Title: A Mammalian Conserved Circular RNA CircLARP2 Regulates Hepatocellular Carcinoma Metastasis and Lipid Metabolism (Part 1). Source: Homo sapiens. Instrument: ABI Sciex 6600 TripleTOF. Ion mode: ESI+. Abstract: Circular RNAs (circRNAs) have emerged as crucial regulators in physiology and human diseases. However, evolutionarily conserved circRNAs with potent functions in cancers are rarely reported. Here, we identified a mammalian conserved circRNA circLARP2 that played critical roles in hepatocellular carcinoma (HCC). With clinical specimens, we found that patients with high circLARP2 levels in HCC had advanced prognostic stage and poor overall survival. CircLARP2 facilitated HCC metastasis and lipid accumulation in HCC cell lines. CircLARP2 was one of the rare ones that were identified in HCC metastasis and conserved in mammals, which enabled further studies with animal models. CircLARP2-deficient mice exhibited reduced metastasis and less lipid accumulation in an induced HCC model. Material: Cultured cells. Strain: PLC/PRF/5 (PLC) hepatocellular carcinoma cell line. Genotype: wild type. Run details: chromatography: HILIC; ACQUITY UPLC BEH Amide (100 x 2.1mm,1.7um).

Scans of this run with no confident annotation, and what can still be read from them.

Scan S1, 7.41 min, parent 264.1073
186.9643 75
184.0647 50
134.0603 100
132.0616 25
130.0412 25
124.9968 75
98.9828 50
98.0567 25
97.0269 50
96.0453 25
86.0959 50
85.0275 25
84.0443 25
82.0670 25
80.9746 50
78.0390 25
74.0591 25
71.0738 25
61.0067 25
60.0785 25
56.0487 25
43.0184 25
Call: Small ions: 96.0453 C5H6NO+, 86.0959 C5H12N+, 84.0443 C4H6NO+, 74.0591 C3H8NO+, 56.0487 C3H6N+, 43.0184 C2H3O+. The spectrum may be mixed.

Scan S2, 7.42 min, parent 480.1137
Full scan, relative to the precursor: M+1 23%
402.1931 16
348.0696 47 C10H15N5O7P+ loss of C5H8O4
348.0591 47
268.1118 16 C8H18N3O7+
268.0887 16 C6H14N5O7+
146.0257 16
136.0608 100
Call: C15H23N5O11P+; most likely C15H22N5O11P as [M+H]+. No structure assigned. Likely class: Purine nucleotides.
Ranked candidates for C15H22N5O11P [M+H]+: 0.11 Nc1ncnc2c1ncn2C1OC(CO)C(OP(=O)(O)OC2(O)CC(O)C(CO)O2)C1O (in silico); 0.06 Nc1ncnc2c1ncn2C1OC(COP(=O)(O)OC2(O)CC(O)C(CO)O2)C(O)C1O; 0.05 Nc1ncnc2c1ncn2C1OC(CO)C(OP(=O)(O)OC2OC(CO)C(O)C2O)C1O (in silico); 0.78 other

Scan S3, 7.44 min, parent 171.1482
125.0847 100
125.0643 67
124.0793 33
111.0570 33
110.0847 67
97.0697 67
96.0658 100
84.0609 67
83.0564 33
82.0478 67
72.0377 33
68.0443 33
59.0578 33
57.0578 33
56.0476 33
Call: Tentative composition C9H19N2O+. Another ion of the same compound would help confirm this. Much of the strong signal is not assigned to this ion. The spectrum may be mixed.

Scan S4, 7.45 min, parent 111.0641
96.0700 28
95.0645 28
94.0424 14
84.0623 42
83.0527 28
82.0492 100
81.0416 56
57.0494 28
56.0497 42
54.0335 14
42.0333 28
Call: Small ions: 42.0333 C2H4N+.

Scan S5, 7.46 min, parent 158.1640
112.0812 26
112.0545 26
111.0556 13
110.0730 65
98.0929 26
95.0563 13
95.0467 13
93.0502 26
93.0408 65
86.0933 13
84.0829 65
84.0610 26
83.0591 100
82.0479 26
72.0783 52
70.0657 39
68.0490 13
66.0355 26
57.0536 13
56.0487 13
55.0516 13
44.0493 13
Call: Small ions: 70.0657 C4H8N+, 56.0487 C3H6N+, 44.0493 C2H6N+. The spectrum may be mixed.

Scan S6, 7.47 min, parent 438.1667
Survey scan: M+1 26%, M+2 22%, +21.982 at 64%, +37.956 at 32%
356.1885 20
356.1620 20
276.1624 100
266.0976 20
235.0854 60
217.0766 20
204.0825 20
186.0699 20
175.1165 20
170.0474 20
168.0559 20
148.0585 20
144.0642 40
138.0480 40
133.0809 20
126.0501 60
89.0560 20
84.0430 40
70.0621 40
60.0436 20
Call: Neutral losses: C8H13NO5 to 235.0854. Small ions: 60.0436 C2H6NO+.

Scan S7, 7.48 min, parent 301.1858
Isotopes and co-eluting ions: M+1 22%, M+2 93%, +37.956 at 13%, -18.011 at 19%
173.0844 33
84.0868 33
84.0739 33
70.0645 100 C4H8N+
Call: C13H25N4O4+; most likely C13H24N4O4 as [M+H]+. No structure assigned. This scan alone may not settle the call.
Ranked candidates for C13H24N4O4 [M+H]+: 0.38 Lys-Pro-Gly, NCCCCC(N)C(=O)N1CCCC1C(=O)NCC(=O)O; 0.12 glycylprolyllysine, NCCCCC(NC(=O)C1CCCN1C(=O)CN)C(=O)O; 0.04 Pro-Lys-Gly, NCCCCC(NC(=O)C1CCCN1)C(=O)NCC(=O)O; 0.46 other

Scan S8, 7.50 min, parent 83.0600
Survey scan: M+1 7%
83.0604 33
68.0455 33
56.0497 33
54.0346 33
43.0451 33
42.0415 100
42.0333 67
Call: Ion formula C4H7N2+; adduct and structure open. This scan alone may not settle the call. Much of the strong signal is not assigned to this ion.

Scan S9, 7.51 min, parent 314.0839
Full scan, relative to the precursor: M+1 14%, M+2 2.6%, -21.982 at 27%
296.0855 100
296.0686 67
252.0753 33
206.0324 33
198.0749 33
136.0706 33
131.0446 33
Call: Ion formula C11H17NNaO8+; adduct and structure open. Another ion of the same compound would help confirm this. Much of the strong signal is not assigned to this ion.

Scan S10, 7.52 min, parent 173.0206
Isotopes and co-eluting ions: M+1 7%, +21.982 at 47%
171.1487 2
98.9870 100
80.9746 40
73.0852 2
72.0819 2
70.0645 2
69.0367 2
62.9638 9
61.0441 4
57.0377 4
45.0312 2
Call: C3H10O6P+; most likely C3H9O6P as [M+H]+. No structure assigned. Much of the strong signal is not assigned to this ion.

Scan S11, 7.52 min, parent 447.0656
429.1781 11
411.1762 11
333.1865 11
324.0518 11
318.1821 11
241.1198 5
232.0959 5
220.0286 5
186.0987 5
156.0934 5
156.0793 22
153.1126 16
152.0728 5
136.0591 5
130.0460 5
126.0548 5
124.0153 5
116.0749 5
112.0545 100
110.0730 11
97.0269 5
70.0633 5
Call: Tentative composition C11H21N4O11P2+. Much of the strong signal is not assigned to this ion. The spectrum may be mixed.

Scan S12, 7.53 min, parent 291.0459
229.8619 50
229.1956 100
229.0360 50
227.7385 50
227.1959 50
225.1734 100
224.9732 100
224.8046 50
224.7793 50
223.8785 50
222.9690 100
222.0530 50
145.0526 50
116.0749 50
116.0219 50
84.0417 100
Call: Tentative composition C10H13N2O6S+. The selected precursor is its M+2 isotope peak. The spectrum may be mixed.

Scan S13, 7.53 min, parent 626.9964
610.2983 20
464.9226 100
448.9877 60
424.0118 20
423.9828 20
384.9737 40
302.9581 20
246.0544 20
228.0249 20
226.0621 20
204.0885 60
200.9350 100
86.0933 20
70.0645 20 C4H8N+
Call: Tentative composition C15H23KN2NaO17P2+. Another ion of the same compound would help confirm this.

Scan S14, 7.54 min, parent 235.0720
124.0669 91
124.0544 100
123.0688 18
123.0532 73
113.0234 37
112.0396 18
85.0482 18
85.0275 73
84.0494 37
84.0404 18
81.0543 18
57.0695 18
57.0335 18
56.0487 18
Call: Small ions: 113.0234 C5H5O3+, 112.0396 C5H6NO2+, 57.0695 C4H9+, 57.0335 C3H5O+, 56.0487 C3H6N+. The spectrum may be mixed.

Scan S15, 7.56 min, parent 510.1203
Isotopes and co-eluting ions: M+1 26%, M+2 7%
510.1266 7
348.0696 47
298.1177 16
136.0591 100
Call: Neutral losses: C6H10O5 to 348.0696. Candidate ion formulas, none certain: C20H25NNaO13+ 0.27.

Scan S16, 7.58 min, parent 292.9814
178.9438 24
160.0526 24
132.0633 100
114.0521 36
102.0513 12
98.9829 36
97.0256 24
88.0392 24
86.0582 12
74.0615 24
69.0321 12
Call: Tentative composition C5H11O10P2+. Much of the strong signal is not assigned to this ion.

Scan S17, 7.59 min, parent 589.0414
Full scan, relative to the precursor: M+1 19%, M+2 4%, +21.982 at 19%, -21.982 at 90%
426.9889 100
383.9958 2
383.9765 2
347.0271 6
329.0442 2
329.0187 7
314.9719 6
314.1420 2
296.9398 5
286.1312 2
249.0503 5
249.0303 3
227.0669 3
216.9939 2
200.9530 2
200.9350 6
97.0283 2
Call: Ion formula C15H24N2NaO17P2+; adduct and structure open.

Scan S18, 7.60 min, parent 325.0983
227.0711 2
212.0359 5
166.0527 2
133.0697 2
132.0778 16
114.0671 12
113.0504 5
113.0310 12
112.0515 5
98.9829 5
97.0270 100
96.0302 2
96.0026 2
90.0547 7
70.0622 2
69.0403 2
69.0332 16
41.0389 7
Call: Small ions: 90.0547 C3H8NO2+, 41.0389 C3H5+. The spectrum may be mixed.

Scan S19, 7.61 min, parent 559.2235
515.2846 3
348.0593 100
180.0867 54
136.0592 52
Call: Candidate ion formulas, none certain: C30H34F3N2O3S+ 0.47. The spectrum may be mixed.

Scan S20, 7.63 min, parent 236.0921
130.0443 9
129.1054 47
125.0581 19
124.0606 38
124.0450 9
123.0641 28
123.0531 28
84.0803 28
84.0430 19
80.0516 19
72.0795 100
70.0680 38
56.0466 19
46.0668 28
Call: Small ions: 84.0803 C5H10N+, 72.0795 C4H10N+. The spectrum may be mixed.

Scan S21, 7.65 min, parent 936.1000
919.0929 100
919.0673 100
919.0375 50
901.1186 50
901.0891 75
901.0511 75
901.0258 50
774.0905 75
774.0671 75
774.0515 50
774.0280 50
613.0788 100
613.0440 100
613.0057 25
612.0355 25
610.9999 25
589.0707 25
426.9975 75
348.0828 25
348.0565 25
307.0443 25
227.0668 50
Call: Neutral losses: NH3 to 919.0673, C6H10O5 to 774.0515. The spectrum may be mixed.

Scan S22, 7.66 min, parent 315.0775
315.0741 20
257.0752 20
244.1602 20
239.0600 20
184.0799 20 C5H14NO6+ loss of C5H2NNaO2
147.1026 20 C7H15O3+ loss of C3HN2NaO5
136.0378 20
129.1022 40 C6H13N2O+ loss of C4H3NaO7
114.0566 20
97.0269 100
84.0778 20
75.0540 20 C2H7N2O+
72.0438 20 C3H6NO+
70.0621 40
Call: Tentative composition C10H16N2NaO8+. Another ion of the same compound would help confirm this.
